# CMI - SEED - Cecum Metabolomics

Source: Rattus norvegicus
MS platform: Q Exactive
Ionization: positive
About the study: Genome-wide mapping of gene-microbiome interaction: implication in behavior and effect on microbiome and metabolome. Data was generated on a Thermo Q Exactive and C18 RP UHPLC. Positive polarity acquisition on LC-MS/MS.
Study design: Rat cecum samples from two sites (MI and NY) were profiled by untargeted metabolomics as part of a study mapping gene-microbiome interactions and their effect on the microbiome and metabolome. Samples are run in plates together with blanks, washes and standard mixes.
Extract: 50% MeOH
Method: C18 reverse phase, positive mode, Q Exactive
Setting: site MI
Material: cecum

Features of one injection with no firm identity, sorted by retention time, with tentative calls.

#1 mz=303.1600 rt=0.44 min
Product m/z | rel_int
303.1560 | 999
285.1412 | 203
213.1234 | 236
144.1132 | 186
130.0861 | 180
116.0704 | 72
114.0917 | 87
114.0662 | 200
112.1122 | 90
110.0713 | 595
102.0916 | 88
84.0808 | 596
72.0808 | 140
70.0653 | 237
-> Small ions: 144.1132 C6H14N3O+, 130.0861 C6H12NO2+, 114.0917 C6H12NO+, 114.0662 C4H8N3O+, 112.1122 C7H14N+, 110.0713 C5H8N3+, 102.0916 C5H12NO+, 84.0808 C5H10N+, 72.0808 C4H10N+, 70.0653 C4H8N+. Often a marker: 110.0713 (histidine immonium), 84.0808 (lysine or pipecolate immonium), 70.0653 (proline immonium); isomers are possible.

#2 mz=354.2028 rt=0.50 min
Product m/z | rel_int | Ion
354.2035 | 999 | C17H28N3O5+ precursor
337.1788 | 28 | 
310.2116 | 22 | C16H28N3O3+
309.1816 | 105 | C16H25N2O4+
292.1732 | 27 | 
291.1697 | 500 | C16H23N2O3+
225.1228 | 21 | C11H17N2O3+
207.1126 | 27 | C11H15N2O2+
191.1179 | 42 | C11H15N2O+
130.0862 | 33 | C6H12NO2+
101.0596 | 35 | C5H9O2+
84.0809 | 145 | C5H10N+
70.0652 | 59 | C4H8N+
55.0548 | 23 | C4H7+
-> Best ion formula, uncertain: C17H28N3O5+.

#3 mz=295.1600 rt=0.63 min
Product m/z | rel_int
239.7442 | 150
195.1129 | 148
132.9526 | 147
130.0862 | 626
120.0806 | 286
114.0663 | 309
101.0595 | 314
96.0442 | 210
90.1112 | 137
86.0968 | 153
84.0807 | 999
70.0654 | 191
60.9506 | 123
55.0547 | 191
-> Small ions: 130.0862 C6H12NO2+, 120.0806 C8H10N+, 114.0663 C4H8N3O+, 96.0442 C5H6NO+, 86.0968 C5H12N+, 84.0807 C5H10N+, 70.0654 C4H8N+, 55.0547 C4H7+. Often a marker: 120.0806 (phenylalanine immonium), 86.0968 (leucine or isoleucine immonium), 84.0807 (lysine or pipecolate immonium); isomers are possible. Tentative formulas, best first: C10H23N4O6+ (68% of fragment height).

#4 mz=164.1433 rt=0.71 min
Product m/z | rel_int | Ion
164.1433 | 999 | C11H18N+ precursor
148.1121 | 286 | C10H14N+
141.9784 | 37 | 
136.0755 | 31 | 
95.0484 | 20 | 
94.8694 | 21 | 
88.9159 | 20 | 
84.0807 | 27 | C5H10N+
74.9421 | 20 | 
54.0543 | 16 | 
-> Likely formula C11H17N ([M+H]+, ion C11H18N+). This scan alone may not settle the call.

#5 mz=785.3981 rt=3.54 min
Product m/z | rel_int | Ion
613.1511 | 59 | 
540.4031 | 55 | 
421.3472 | 54 | 
387.2054 | 210 | 
288.1389 | 87 | 
188.8124 | 47 | 
153.0546 | 42 | 
132.0839 | 999 | C6H14NS+
105.0360 | 45 | C4H9OS+
84.0809 | 231 | C5H10N+
70.0654 | 79 | C4H8N+
59.9310 | 38 | 
-> Likely formula C38H56N8O8S ([M+H]+, ion C38H57N8O8S+). This scan alone may not settle the call.

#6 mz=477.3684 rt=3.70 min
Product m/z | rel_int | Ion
477.3688 | 999 | C28H49N2O4+ precursor
460.3423 | 296 | C28H46NO4+
432.7068 | 70 | 
328.1082 | 76 | 
218.2269 | 56 | 
126.0913 | 88 | C7H12NO+
76.9249 | 58 | 
72.0811 | 296 | C4H10N+
61.9741 | 54 | 
-> Likely formula C28H48N2O4 ([M+H]+, ion C28H49N2O4+).
Chance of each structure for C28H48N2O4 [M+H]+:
CC(CCC(=O)NCCCCN)C1CCC2C3C(=O)C(O)C4CC(O)CCC4(C)C3CCC12C (in silico), p=0.11
CC(CCC(=O)NCCCCN)C1CCC2C3C(O)CC4CC(=O)CCC4(C)C3CC(O)C12C (in silico), p=0.05
something else, p=0.84

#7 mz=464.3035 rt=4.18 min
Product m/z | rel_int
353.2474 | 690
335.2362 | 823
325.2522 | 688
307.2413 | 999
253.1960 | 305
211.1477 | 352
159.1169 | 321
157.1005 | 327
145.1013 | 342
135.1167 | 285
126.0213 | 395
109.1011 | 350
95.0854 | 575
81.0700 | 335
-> Small ions: 159.1169 C12H15+, 157.1005 C12H13+, 145.1013 C11H13+, 135.1167 C10H15+, 109.1011 C8H13+, 95.0854 C7H11+, 81.0700 C6H9+.

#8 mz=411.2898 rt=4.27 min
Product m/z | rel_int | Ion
411.2893 | 999 | C27H39O3+ precursor
365.2835 | 155 | C26H37O+
225.1632 | 140 | C17H21+
185.1332 | 76 | C14H17+
173.1324 | 81 | C13H17+
171.1171 | 93 | C13H15+
159.1166 | 128 | C12H15+
157.1008 | 333 | C12H13+
145.1013 | 104 | C11H13+
133.1015 | 76 | C10H13+
131.0856 | 111 | C10H11+
101.0601 | 113 | C5H9O2+
95.0851 | 106 | C7H11+
81.0699 | 158 | C6H9+
-> Best ion formula, uncertain: C27H39O3+.

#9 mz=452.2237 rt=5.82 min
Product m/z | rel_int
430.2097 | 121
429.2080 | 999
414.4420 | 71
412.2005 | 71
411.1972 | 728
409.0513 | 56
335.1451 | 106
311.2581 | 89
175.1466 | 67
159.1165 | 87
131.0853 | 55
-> Small ions: 159.1165 C12H15+, 131.0853 C10H11+.

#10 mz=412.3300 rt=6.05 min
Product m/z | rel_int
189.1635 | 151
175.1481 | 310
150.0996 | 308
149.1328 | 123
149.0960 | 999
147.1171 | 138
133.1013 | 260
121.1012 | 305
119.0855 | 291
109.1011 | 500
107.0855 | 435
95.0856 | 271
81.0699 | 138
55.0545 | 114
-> Small ions: 149.1328 C11H17+, 149.0960 C10H13O+, 147.1171 C11H15+, 133.1013 C10H13+, 121.1012 C9H13+, 119.0855 C9H11+, 109.1011 C8H13+, 107.0855 C8H11+, 95.0856 C7H11+, 81.0699 C6H9+, 55.0545 C4H7+.

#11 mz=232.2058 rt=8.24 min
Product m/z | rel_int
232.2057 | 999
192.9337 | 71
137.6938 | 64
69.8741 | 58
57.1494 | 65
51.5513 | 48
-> The ion is C16H26N+. This scan alone may not settle the call.

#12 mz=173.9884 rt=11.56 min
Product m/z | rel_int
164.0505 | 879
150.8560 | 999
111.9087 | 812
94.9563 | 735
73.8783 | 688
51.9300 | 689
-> Reads as inorganic or metal-containing ion.

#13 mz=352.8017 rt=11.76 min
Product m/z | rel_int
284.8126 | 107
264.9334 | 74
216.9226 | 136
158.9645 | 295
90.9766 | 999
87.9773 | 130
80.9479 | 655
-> Reads as inorganic or metal-containing ion.
